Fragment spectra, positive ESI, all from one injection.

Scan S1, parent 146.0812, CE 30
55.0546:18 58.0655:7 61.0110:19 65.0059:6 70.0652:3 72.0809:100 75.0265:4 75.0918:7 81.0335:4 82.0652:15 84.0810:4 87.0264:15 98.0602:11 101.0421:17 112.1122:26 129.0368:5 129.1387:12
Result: C6H12NO3+; most likely C6H11NO3 as [M+H]+. No structure assigned. Confidence 0.87. The spectrum may be mixed. It comes off at 11.6 min.
Peak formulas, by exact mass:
  98.0602 C5H8NO+ (CH4O2 lost)
  84.0810 C5H10N+ (CH2O3 lost)
  82.0652 C5H8N+ (CH2O2 + H2O lost)
  81.0335 C5H5O+ (CH7NO2 lost)
  72.0809 C4H10N+ (C2H2O3 lost)
  58.0655 C3H8N+ (C3H4O3 lost)
  55.0546 C4H7+ (C2H5NO3 lost)
Ranked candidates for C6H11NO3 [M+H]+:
  2-formamido-3-methylbutanoic acid, CC(C)C(NC=O)C(=O)O (7%)
  3-amino-4-methyl-2-oxopentanoic acid, CC(C)C(N)C(=O)C(=O)O (5%)
  N-Isobutyrylglycine, CC(C)C(=O)NCC(=O)O (4%)
  none of these (84%)

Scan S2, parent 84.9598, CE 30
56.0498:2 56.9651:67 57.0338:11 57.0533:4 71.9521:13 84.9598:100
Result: Reads as inorganic or metal-containing ion. Confidence 0.80. It comes off at 11.6 min.

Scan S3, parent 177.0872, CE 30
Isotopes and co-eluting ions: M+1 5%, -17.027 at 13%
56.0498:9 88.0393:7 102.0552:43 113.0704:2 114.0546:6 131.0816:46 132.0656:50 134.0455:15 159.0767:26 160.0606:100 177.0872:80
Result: [M+H]+ of C6H12N2O4, probably 2-[2-aminoethyl(carboxymethyl)amino]acetic acid, NCCN(CC(=O)O)CC(=O)O. Confidence 0.71. It comes off at 11.6 min.
Peak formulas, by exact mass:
  177.0872 precursor
  160.0606 C6H10NO4+ (NH3 lost)
  159.0767 C6H11N2O3+ (H2O lost)
  134.0455 C4H8NO4+ (C2H5N lost)
  132.0656 C5H10NO3+ (CH3NO lost)
  131.0816 C5H11N2O2+ (CH2O2 lost)
  114.0546 C5H8NO2+ (CH5NO2 lost)
  102.0552 C4H8NO2+ (C2H5NO2 lost)
  88.0393 C3H6NO2+ (C3H7NO2 lost)
  56.0498 C3H6N+
Ranked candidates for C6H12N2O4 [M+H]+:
  2-[2-aminoethyl(carboxymethyl)amino]acetic acid, NCCN(CC(=O)O)CC(=O)O (71%)
  Ethylenediaminediacetic acid, O=C(O)CNCCNCC(=O)O (4%)
  none of these (25%)

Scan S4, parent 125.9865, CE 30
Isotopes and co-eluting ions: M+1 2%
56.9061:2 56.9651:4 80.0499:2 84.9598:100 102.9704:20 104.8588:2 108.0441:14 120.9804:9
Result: Reads as calcium adduct ion (CaC3H4NO2+). Confidence 0.65. It comes off at 11.6 min.

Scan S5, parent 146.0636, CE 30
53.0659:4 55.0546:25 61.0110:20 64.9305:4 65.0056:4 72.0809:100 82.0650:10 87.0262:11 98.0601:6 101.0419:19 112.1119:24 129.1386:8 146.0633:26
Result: C6H12NOS+; most likely C6H11NOS as [M+H]+. No structure assigned. Confidence 0.82. The spectrum may be mixed. It comes off at 11.6 min.
Peak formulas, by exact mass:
  146.0633 precursor
  101.0419 C5H9S+ (CH3NO lost)
  98.0601 C5H8NO+ (CH4S lost)
  87.0262 C4H7S+ (C2H5NO lost)
  82.0650 C5H8N+ (CH4OS lost)
  72.0809 C4H10N+ (C2H2OS lost)
  65.0056 CH5OS+ (C5H7N lost)
  61.0110 C2H5S+ (C4H7NO lost)
  55.0546 C4H7+ (C2H5NOS lost)
Ranked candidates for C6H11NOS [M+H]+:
  5-methylsulfinylpentyl nitrile, C[S+]([O-])CCCCC#N (54%)
  none of these (46%)

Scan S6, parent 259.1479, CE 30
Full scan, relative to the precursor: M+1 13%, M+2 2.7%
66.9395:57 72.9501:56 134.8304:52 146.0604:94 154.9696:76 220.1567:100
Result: Reads as inorganic or metal-containing ion. A better scan would help confirm this. Confidence 0.78. It comes off at 11.6 min.

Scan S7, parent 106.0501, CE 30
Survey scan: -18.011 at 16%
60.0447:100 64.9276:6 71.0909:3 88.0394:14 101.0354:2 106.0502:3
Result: [M+H]+ of C3H7NO3; best candidate, uncertain: SERINE, NC(CO)C(=O)O. Confidence 0.62. It comes off at 11.6 min.
Peak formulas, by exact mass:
  106.0502 precursor
  88.0394 C3H6NO2+ (H2O lost)
  60.0447 C2H6NO+ (CH2O2 lost)
Ranked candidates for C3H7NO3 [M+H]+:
  SERINE, NC(CO)C(=O)O (62%)
  none of these (38%)

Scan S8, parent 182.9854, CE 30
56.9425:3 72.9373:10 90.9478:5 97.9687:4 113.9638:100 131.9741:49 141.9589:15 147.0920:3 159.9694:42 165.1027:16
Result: Reads as inorganic or metal-containing ion. Confidence 0.80. It comes off at 11.6 min.

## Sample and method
Source: Arabidopsis thaliana
Acquired on: Thermo Q Exactive HF hybrid Orbitrap
This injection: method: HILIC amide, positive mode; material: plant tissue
Project: Arabidopsis Nit1 knockout metabolomics
Accession: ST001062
